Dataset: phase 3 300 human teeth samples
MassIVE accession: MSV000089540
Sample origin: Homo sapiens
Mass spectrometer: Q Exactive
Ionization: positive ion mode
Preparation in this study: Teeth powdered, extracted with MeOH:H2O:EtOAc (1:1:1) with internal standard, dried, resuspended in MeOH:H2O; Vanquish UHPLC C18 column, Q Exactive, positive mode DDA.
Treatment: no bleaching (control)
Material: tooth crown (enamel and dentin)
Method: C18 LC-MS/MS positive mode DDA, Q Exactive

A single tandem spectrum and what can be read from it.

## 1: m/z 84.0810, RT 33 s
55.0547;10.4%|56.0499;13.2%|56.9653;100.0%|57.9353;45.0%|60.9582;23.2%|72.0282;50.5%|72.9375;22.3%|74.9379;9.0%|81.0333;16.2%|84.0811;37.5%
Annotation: The ion is C5H10N+. May be an in-source fragment.
